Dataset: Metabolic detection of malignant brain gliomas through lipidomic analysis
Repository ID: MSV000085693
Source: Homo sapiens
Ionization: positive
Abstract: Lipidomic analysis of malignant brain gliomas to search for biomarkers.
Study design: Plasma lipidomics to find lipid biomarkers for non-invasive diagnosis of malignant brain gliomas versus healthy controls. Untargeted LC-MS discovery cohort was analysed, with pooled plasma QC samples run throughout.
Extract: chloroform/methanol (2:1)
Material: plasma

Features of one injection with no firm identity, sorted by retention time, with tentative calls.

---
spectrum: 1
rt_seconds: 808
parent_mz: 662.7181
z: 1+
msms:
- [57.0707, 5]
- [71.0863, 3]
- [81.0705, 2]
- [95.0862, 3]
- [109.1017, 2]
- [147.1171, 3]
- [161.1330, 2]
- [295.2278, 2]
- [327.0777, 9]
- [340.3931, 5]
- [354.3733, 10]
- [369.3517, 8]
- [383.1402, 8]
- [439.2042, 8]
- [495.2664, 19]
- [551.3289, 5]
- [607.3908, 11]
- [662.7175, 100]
Likely formula C45H91NO ([M+H]+, ion C45H92NO+).

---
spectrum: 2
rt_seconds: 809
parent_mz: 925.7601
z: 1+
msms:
- [67.0549, 10, "C5H7+"]
- [69.0707, 7, "C5H9+"]
- [79.0549, 8, "C6H7+"]
- [81.0705, 17, "C6H9+"]
- [83.0862, 8, "C6H11+"]
- [88.1127, 60]
- [89.1159, 12]
- [91.0550, 7, "C7H7+"]
- [93.0704, 9, "C7H9+"]
- [95.0862, 13, "C7H11+"]
- [109.1019, 6, "C8H13+"]
- [121.1016, 5, "C9H13+"]
- [135.1172, 5, "C10H15+"]
- [603.5333, 9]
- [604.5374, 5]
- [627.5366, 5, "C41H71O4+"]
- [857.7603, 5]
- [925.7606, 100, "C57H106KO6+ precursor"]
Composition C57H106KO6+; not identified further. Class: Glycerolipids. Another ion of the same compound would help confirm this. Estimated probability 0.93.

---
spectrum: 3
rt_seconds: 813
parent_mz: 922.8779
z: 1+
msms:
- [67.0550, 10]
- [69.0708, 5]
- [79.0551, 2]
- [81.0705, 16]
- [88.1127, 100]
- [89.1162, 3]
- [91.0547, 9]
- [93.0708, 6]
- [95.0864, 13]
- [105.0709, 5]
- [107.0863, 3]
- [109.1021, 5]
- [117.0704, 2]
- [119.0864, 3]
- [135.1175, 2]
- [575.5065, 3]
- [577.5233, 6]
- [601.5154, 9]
By mass alone: 105.0709 C8H9+, 95.0864 C7H11+, 93.0708 C7H9+, 91.0547 C7H7+, 88.1127 C5H14N+, 81.0705 C6H9+, 67.0550 C5H7+.

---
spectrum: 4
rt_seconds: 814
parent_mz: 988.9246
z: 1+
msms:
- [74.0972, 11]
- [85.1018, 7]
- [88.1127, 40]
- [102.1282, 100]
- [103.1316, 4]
By mass alone: 102.1282 C6H16N+, 88.1127 C5H14N+, 85.1018 C6H13+, 74.0972 C4H12N+.

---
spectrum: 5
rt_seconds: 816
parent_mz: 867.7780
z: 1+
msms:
- [67.0550, 9, "C5H7+"]
- [69.0706, 13, "C5H9+"]
- [71.0863, 28, "C5H11+"]
- [81.0705, 16, "C6H9+"]
- [83.0862, 17, "C6H11+"]
- [85.1018, 16, "C6H13+"]
- [95.0861, 26, "C7H11+"]
- [97.1017, 13, "C7H13+"]
- [109.1016, 12, "C8H13+"]
- [123.1171, 7, "C9H15+"]
- [369.3514, 6]
- [565.5192, 25]
- [566.5229, 18]
- [579.5353, 21]
- [580.5386, 13]
- [593.5504, 25]
- [594.5541, 17]
- [867.7773, 100, "C55H104NaO5+ precursor"]
Best ion formula, uncertain: C55H104NaO5+.

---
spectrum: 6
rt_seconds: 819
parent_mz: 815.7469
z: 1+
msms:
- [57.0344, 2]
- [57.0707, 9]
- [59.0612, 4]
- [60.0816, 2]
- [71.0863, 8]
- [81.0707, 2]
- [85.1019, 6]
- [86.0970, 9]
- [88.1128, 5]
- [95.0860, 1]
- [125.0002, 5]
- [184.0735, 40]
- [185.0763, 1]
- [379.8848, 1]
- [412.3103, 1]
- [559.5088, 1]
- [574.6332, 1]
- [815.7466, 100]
By mass alone: 88.1128 C5H14N+, 86.0970 C5H12N+, 85.1019 C6H13+, 81.0707 C6H9+, 71.0863 C5H11+, 59.0612 C2H7N2+, 57.0707 C4H9+.

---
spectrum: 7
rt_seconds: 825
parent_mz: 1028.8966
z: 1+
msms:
- [81.0706, 15, "C6H9+"]
- [83.0862, 7, "C6H11+"]
- [85.1018, 7, "C6H13+"]
- [88.1127, 100, "C5H14N+"]
- [95.0860, 18, "C7H11+"]
- [97.1017, 6, "C7H13+"]
- [109.1015, 9, "C8H13+"]
- [123.1169, 5, "C9H15+"]
- [263.2375, 3]
- [611.4830, 4]
- [643.5069, 16, "C39H72KO4+"]
- [644.5082, 3]
- [663.6290, 27, "C43H83O4+"]
- [664.6312, 8]
- [671.5367, 10, "C41H76KO4+"]
- [727.5991, 8, "C45H84KO4+"]
- [728.6049, 3]
- [755.6317, 11, "C47H88KO4+"]
Best ion formula, uncertain: C63H123KNO6+. Another ion of the same compound would help confirm this. Estimated probability 0.59.

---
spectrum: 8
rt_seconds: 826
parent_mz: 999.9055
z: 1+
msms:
- [81.0706, 8, "C6H9+"]
- [86.9867, 5]
- [88.1127, 100, "C5H14N+"]
- [95.0862, 10, "C7H11+"]
- [97.1016, 8, "C7H13+"]
- [102.1282, 21, "C6H16N+"]
- [109.1017, 7, "C8H13+"]
- [121.1016, 5, "C9H13+"]
- [135.1165, 9, "C10H15+"]
- [147.1173, 7, "C11H15+"]
- [151.1487, 5, "C11H19+"]
- [175.1478, 6, "C13H19+"]
- [369.3516, 30]
- [423.4380, 6]
Best ion formula, uncertain: C63H119N2O6+. Another ion of the same compound would help confirm this. Estimated probability 0.85.

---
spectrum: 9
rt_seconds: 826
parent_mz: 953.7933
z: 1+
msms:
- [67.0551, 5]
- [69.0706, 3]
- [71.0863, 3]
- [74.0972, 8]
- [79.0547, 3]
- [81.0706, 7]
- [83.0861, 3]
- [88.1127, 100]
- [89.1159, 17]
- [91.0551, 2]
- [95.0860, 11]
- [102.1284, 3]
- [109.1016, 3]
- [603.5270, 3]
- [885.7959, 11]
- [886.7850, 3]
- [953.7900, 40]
Composition C59H110KO6+; not identified further. Another ion of the same compound would help confirm this. Some main peaks are unassigned, so the spectrum may be mixed.

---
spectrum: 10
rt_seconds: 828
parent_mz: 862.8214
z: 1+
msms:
- [67.0551, 22, "C5H7+"]
- [69.0707, 31, "C5H9+"]
- [71.0863, 29, "C5H11+"]
- [81.0705, 31, "C6H9+"]
- [83.0862, 23, "C6H11+"]
- [85.1018, 18, "C6H13+"]
- [93.0705, 9, "C7H9+"]
- [95.0862, 42, "C7H11+"]
- [97.1017, 17, "C7H13+"]
- [109.1017, 24, "C8H13+"]
- [121.1015, 11, "C9H13+"]
- [135.1171, 8, "C10H15+"]
- [268.2994, 16, "C18H38N+"]
- [563.5073, 9, "C36H67O4+"]
- [577.5193, 100, "C37H69O4+"]
- [578.5224, 26]
- [579.5332, 15, "C37H71O4+"]
- [605.5517, 24, "C39H73O4+"]
Best ion formula, uncertain: C55H108NO5+.

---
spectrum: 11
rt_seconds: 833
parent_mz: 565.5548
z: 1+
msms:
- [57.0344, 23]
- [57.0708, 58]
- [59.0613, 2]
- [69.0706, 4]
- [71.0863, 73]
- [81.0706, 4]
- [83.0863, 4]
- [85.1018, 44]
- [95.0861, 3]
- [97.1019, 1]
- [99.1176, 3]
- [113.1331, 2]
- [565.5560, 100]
Ranked ion formulas (unconfirmed): C37H73O3+ (87% of fragment height). Top candidate: [M+H]+ of C37H72O3. If C37H73O3+: fragment formulas: 99.1176 C7H15+, 95.0861 C7H11+, 85.1018 C6H13+, 83.0863 C6H11+, 81.0706 C6H9+, 71.0863 C5H11+, 69.0706 C5H9+, 57.0708 C4H9+, 57.0344 C3H5O+.

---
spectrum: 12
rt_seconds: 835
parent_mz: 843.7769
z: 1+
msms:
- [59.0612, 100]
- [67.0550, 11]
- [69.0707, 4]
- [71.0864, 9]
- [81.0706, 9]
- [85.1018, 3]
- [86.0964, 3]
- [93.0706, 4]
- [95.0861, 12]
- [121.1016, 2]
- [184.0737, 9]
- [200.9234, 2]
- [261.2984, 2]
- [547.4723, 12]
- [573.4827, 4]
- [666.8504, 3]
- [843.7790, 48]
Composition C53H104NaO5+; not identified further. Another ion of the same compound would help confirm this. Some main peaks are unassigned, so the spectrum may be mixed.

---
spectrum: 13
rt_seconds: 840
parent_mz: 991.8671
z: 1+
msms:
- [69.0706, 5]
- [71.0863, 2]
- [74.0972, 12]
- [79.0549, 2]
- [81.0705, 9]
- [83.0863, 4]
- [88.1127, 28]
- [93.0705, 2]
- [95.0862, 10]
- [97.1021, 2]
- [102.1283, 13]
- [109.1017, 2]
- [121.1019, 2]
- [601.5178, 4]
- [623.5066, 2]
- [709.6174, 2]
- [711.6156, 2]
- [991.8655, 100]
Best ion formula, uncertain: C63H116NaO6+.

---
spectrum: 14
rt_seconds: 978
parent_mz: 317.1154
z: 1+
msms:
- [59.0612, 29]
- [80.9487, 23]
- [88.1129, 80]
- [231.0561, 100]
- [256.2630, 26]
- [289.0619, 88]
By mass alone: 88.1129 C5H14N+, 59.0612 C2H7N2+.

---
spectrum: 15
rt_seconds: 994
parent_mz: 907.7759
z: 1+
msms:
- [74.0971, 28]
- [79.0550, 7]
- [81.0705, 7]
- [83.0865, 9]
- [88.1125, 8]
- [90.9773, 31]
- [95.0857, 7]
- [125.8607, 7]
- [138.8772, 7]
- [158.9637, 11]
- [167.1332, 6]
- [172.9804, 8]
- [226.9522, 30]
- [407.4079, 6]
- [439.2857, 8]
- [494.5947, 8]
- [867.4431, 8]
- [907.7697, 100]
Best ion formula, uncertain: C57H104NaO6+. This scan alone may not settle the call.
